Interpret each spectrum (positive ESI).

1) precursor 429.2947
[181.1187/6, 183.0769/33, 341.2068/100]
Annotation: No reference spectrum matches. Ranked ion formulas (unconfirmed): C25H42NaO4+ (score 0.59, explains 77%). Top candidate: [M+Na]+ of C25H42O4. Retention time: 708 s.

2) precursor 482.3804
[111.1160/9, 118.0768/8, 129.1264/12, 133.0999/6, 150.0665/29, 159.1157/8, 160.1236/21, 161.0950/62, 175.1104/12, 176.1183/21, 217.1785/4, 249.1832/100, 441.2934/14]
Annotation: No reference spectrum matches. Ranked ion formulas (unconfirmed): C28H52NO5+ (score 0.81, explains 94%). Small ions: 159.1157 C12H15+, 129.1264 C8H17O+, 111.1160 C8H15+. Retention time: 724 s.

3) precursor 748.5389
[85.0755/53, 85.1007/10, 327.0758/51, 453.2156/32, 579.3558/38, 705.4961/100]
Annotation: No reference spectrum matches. Formula: undetermined. Small ions: 85.1007 C6H13+, 85.0755 C4H9N2+. Retention time: 727 s.

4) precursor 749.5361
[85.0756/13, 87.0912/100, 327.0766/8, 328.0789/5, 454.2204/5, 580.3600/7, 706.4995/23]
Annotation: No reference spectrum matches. Formula: undetermined. Small ions: 87.0912 C4H11N2+, 85.0756 C4H9N2+. Retention time: 728 s.

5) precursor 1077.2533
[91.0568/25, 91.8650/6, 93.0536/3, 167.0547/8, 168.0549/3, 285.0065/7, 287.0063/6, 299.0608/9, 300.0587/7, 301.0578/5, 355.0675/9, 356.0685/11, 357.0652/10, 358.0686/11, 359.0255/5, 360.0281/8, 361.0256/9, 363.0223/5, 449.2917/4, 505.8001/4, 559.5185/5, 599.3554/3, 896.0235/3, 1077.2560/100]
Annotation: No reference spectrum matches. Formula: undetermined. Small ions: 168.0549 C10H6N3+, 167.0547 C6H7N4O2+, 93.0536 C3H9O3+. Retention time: 755 s.

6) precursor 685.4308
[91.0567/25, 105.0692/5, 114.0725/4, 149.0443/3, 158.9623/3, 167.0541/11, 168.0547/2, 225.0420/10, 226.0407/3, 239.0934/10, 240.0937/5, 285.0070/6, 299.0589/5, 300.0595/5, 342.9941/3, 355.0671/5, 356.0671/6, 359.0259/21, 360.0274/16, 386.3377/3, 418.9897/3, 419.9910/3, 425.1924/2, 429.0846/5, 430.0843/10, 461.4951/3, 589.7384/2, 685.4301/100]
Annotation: Reads as siloxane background ion. A better scan would help confirm this. Retention time: 763 s.

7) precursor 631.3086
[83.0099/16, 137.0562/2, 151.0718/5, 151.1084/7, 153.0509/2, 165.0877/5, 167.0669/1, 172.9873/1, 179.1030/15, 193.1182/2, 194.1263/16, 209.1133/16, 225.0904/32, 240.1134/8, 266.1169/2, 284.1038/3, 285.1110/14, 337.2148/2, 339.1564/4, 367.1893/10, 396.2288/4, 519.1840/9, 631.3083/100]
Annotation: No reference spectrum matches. Ranked ion formulas (unconfirmed): C29H52NaO11S+ (score 0.16, explains 100%). Retention time: 779 s.

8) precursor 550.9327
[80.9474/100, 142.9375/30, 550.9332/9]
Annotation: Reads as inorganic or metal-containing ion. Retention time: 780 s.

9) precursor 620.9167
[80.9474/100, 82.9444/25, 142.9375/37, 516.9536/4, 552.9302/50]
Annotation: Reads as inorganic or metal-containing ion. Retention time: 781 s.

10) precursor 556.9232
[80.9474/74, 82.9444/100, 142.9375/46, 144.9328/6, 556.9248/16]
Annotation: Reads as inorganic or metal-containing ion. Retention time: 781 s.

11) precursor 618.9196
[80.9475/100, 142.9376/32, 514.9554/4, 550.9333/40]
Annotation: Reads as inorganic or metal-containing ion. Retention time: 781 s.

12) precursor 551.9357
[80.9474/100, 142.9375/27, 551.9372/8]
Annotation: Reads as inorganic or metal-containing ion. Retention time: 781 s.

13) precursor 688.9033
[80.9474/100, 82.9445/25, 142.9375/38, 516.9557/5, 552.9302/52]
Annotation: Reads as inorganic or metal-containing ion. Retention time: 782 s.

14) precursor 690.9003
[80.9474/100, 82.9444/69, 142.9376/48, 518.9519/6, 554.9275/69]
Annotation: Reads as inorganic or metal-containing ion. Retention time: 782 s.

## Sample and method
Source given for the study: environmental samples
MS platform: Q Exactive
Study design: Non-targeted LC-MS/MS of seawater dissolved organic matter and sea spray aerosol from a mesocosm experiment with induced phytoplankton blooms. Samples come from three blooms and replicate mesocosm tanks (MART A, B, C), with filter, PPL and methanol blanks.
Bloom: 1
Material: sea spray aerosol
Setting: BEAST 2018 mesocosm experiment
Data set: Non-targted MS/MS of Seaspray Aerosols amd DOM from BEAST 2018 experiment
